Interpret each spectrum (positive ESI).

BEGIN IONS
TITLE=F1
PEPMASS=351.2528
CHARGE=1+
81.0693 62 C6H9+
95.0849 128 C7H11+
105.0692 80 C8H9+
107.0854 81 C8H11+
109.1003 90 C8H13+
119.0848 133 C9H11+
121.1008 162 C9H13+
123.1166 69 C9H15+
133.1003 128 C10H13+
135.1162 167 C10H15+
145.1004 79 C11H13+
147.1163 221 C11H15+
149.1318 164 C11H17+
159.1165 127 C12H15+
161.1319 492 C12H17+
163.1473 140 C12H19+
171.1160 86 C13H15+
173.1321 86 C13H17+
175.1475 264 C13H19+
185.1322 104 C14H17+
189.1265 75 C13H17O+
199.1484 76
231.2105 153 C17H27+
241.1943 464 C18H25+
259.2049 999 C18H27O+ (C3H8O3 lost)
277.2152 307 C18H29O2+ (C3H6O2 lost)
333.1769 82
333.2426 99
END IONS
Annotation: Likely the lipid MG 18:4 (C21H34O4, [M+H]+). (p = 0.73). It comes off at 8.8 min.

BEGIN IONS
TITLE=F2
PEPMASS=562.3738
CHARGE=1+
73.0281 10
86.0960 34
104.1066 999 C5H14NO+
105.1097 51
132.1016 328 C6H14NO2+
133.1051 19
178.1071 86 C7H16NO4+
252.1441 15
562.3726 549 C32H52NO7+ precursor
END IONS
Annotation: Tentatively LDGCC 22:6, CCC=CCC=CCC=CCC=CCC=CCC=CCCC(=O)OCC(O)COC(OCC[N+](C)(C)C)C(=O)[O-] or a related isomer (C32H51NO7, [M+H]+). (p = 0.66). It comes off at 8.9 min.
Ranked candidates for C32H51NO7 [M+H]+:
- LDGCC 22:6, CCC=CCC=CCC=CCC=CCC=CCC=CCCC(=O)OCC(O)COC(OCC[N+](C)(C)C)C(=O)[O-] (66%)
- CCC=CCC=CCC=CCC=CCC=CCC=CCCC(=O)OC(CO)COC(OCC[N+](C)(C)C)C(=O)[O-] (in silico) (3%)
- something else (31%)

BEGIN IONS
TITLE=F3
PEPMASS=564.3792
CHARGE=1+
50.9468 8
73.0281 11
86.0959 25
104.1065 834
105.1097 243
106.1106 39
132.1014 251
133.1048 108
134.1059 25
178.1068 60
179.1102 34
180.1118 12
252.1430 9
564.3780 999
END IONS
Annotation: By mass alone: 132.1014 C6H14NO2+, 104.1065 C5H14NO+. Possible markers: 104.1065 (choline). Candidate ion formulas, none certain: C34H50N3O4+ (57% of fragment height). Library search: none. It comes off at 8.9 min.

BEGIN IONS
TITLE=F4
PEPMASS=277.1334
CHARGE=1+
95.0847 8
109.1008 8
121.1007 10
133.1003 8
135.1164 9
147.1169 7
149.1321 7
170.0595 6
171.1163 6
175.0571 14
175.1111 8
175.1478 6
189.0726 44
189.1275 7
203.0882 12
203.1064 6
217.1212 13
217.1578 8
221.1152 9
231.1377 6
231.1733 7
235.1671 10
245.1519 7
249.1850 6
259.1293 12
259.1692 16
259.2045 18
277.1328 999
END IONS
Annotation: By mass alone: 171.1163 C13H15+, 149.1321 C11H17+, 135.1164 C10H15+, 133.1003 C10H13+, 121.1007 C9H13+, 109.1008 C8H13+, 95.0847 C7H11+. No formula scored well. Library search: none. It comes off at 8.9 min.

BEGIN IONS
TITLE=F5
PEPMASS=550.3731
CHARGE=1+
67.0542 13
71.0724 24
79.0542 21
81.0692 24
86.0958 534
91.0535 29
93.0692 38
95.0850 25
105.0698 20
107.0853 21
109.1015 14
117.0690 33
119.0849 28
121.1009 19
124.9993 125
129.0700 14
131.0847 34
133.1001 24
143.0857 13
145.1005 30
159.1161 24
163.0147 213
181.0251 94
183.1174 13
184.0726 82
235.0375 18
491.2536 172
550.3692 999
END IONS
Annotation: By mass alone: 145.1005 C11H13+, 131.0847 C10H11+, 119.0849 C9H11+, 117.0690 C9H9+, 93.0692 C7H9+, 91.0535 C7H7+, 86.0958 C5H12N+. No formula scored well. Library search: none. It comes off at 9.0 min.

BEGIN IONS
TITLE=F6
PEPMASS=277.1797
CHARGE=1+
89.0594 251
95.0850 120 C7H11+
109.1006 115 C8H13+
121.1009 113 C9H13+
133.1006 95 C10H13+
135.1165 141 C10H15+
147.1159 104 C11H15+
149.1319 125 C11H17+
165.0543 325 C9H9O3+
165.1276 102 C11H17O+
175.0569 193
179.1066 110 C11H15O2+ (C6H10O lost)
189.0728 476
203.0888 305
203.1064 121 C13H15O2+ (C4H10O lost)
217.1038 107
217.1224 93
217.1588 112
221.1157 257 C13H17O3+ (C4H8 lost)
231.1736 119 C16H23O+ (CH2O2 lost)
235.1686 172 C15H23O2+ (C2H2O lost)
241.1945 96
249.2203 135
259.1317 112
259.1497 91
259.1706 168
259.2052 260
277.1807 999 C17H25O3+ precursor
END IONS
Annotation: Composition C17H25O3+; not identified further. (p = 0.98). It comes off at 9.0 min.

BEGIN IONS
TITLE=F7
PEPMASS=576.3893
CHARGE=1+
67.0546 48 C5H7+
79.0538 64 C6H7+
81.0695 62 C6H9+
91.0538 87 C7H7+
93.0694 102 C7H9+
95.0851 69 C7H11+
104.1065 492 C5H14NO+
105.0694 74 C8H9+
107.0851 68 C8H11+
119.0851 81 C9H11+
131.0851 81 C10H11+
133.1006 65 C10H13+
145.1008 74 C11H13+
192.1226 999 C8H18NO4+
193.1262 76
248.1486 269 C11H22NO5+
385.2727 357 C25H37O3+
386.2754 96
413.2676 136 C26H37O4+
END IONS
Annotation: Best ion formula, uncertain: C33H54NO7+. (p = 0.82). It comes off at 9.1 min.

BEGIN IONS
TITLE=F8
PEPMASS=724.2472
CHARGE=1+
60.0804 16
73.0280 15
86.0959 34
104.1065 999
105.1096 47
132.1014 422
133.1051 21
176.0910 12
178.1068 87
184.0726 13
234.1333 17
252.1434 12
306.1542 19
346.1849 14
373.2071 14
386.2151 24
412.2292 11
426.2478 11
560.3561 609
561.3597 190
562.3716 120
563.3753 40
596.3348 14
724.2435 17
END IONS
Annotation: By mass alone: 132.1014 C6H14NO2+, 104.1065 C5H14NO+. Possible markers: 104.1065 (choline). No formula scored well. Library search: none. It comes off at 9.1 min.

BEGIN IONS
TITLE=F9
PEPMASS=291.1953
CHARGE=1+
249.1846 999 C16H25O2+ (C2H2O lost)
250.1878 121
291.1952 587 C18H27O3+ precursor
END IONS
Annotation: Composition C18H27O3+; not identified further. A better scan would help confirm this. (p = 0.98). It comes off at 9.1 min.

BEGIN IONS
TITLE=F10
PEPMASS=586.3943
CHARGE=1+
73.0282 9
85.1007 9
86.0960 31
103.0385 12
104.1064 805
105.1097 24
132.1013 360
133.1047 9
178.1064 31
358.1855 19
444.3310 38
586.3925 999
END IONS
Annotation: Candidate ion formulas, none certain: C31H56NO9+ (91% of fragment height). If C31H56NO9+: fragments: 444.3310 C24H46NO6+, 132.1013 C6H14NO2+, 104.1064 C5H14NO+. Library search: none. It comes off at 9.1 min.

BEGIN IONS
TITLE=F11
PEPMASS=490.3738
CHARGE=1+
86.0961 17
104.1067 720 C5H14NO+
105.1097 46
132.1017 197 C6H14NO2+
133.1051 14
490.3734 999 C26H52NO7+ precursor
END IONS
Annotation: [M+H]+ of C26H51NO7; probably LDGCC 16:0, CCCCCCCCCCCCCCCC(=O)OCC(O)COC(OCC[N+](C)(C)C)C(=O)[O-] or a near isomer. (p = 0.84). It comes off at 9.2 min.
Ranked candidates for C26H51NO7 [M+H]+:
- LDGCC 16:0, CCCCCCCCCCCCCCCC(=O)OCC(O)COC(OCC[N+](C)(C)C)C(=O)[O-] (84%)
- something else (16%)

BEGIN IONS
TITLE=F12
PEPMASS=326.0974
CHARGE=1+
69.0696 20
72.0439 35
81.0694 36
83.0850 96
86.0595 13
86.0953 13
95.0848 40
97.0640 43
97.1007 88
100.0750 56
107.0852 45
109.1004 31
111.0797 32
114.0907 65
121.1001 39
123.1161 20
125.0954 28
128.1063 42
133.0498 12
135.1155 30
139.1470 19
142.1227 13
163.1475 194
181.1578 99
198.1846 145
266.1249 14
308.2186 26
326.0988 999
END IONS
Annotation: By mass alone: 133.0498 C6H5N4+, 128.1063 C7H14NO+, 125.0954 C8H13O+, 123.1161 C9H15+, 121.1001 C9H13+, 114.0907 C6H12NO+, 111.0797 C7H11O+, 109.1004 C8H13+, 107.0852 C8H11+, 100.0750 C5H10NO+, 97.1007 C7H13+, 97.0640 C6H9O+, 95.0848 C7H11+, 86.0595 C4H8NO+, 83.0850 C6H11+, 81.0694 C6H9+, 72.0439 C3H6NO+, 69.0696 C5H9+. No formula scored well. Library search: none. It comes off at 9.2 min.

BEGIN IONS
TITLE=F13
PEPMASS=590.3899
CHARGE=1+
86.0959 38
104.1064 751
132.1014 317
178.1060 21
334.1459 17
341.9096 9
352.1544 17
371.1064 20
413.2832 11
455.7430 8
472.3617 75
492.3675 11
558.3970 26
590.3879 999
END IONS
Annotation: By mass alone: 132.1014 C6H14NO2+, 104.1064 C5H14NO+, 86.0959 C5H12N+. Possible markers: 104.1064 (choline). Candidate ion formulas, none certain: C30H56NO10+ (77% of fragment height). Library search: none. It comes off at 9.3 min.

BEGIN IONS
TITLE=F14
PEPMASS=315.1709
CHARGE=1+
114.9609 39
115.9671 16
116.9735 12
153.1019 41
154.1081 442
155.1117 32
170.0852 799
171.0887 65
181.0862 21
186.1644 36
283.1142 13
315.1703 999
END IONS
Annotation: By mass alone: 154.1081 C6H12N5+, 153.1019 C8H13N2O+. No formula scored well. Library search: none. It comes off at 9.3 min.

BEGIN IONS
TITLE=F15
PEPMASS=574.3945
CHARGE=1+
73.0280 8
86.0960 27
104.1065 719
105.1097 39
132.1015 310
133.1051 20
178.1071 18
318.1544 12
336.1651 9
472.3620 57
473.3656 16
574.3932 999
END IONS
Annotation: Candidate ion formulas, none certain: C30H56NO9+ (79% of fragment height). If C30H56NO9+: assigned ions: 472.3620 C26H50NO6+, 132.1015 C6H14NO2+, 104.1065 C5H14NO+. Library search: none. It comes off at 9.4 min.

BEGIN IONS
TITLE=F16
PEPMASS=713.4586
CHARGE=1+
82.0648 20
104.1066 28
126.0545 19
144.0652 28
149.0960 23
160.0600 39
160.1119 24
161.0958 164 C11H13O+
162.0991 19
166.1221 25
170.0444 47 C7H8NO4+
178.1223 349 C11H16NO+
179.1257 38
188.0549 101 C7H10NO5+
196.1328 60 C11H18NO2+
206.0655 999 C7H12NO6+
207.0690 69
277.2518 47 C19H33O+
294.2784 39
358.3097 26
384.1644 67 C18H26NO8+
426.3735 18
442.3677 39
454.3637 43
472.3774 60 C30H50NO3+
473.3814 26
490.3880 68 C30H52NO4+
491.3907 30
END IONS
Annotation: Best ion formula, uncertain: C37H65N2O11+. (p = 0.79). It comes off at 9.4 min.

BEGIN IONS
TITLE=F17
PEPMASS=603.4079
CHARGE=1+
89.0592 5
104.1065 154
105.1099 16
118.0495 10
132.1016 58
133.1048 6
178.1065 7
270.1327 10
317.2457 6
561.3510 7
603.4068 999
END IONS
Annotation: Composition C30H60NaO10+; not identified further. Another ion of the same compound would help confirm this. It comes off at 9.5 min.

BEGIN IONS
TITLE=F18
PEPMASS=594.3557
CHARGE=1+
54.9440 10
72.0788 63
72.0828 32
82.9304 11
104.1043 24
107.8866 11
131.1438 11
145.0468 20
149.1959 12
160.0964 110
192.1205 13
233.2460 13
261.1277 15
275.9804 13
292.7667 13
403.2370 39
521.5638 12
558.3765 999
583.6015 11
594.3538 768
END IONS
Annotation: Precursor loses HCl to 558.3765. By mass alone: 160.0964 C7H14NO3+. No formula scored well. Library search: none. It comes off at 9.5 min.

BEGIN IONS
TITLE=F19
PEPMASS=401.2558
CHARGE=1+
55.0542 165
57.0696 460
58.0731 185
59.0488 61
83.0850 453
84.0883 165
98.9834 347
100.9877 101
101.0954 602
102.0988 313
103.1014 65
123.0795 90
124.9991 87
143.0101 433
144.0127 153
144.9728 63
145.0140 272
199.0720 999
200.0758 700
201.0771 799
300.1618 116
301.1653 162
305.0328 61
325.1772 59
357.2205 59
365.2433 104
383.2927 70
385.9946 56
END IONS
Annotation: Tentatively Tri(butoxyethyl)phosphate, CCCCOCCOP(=O)(OCCOCCCC)OCCOCCCC or a related isomer (C18H39O7P, [M+H]+). What was isolated is the M+2 isotope of that ion. (p = 0.50). It comes off at 9.6 min.

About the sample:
Source given for the study: environmental samples
Mass spectrometer: LTQ Orbitrap Elite
Study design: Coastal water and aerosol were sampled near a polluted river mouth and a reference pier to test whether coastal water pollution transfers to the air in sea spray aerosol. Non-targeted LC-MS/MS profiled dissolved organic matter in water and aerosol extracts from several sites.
Latitude and longitude as deposited: 32.54 N, 117.13 W
Site: Border Field
Setting: surf zone
Material: seawater or river water
Extract: PPL solid-phase extraction
Method: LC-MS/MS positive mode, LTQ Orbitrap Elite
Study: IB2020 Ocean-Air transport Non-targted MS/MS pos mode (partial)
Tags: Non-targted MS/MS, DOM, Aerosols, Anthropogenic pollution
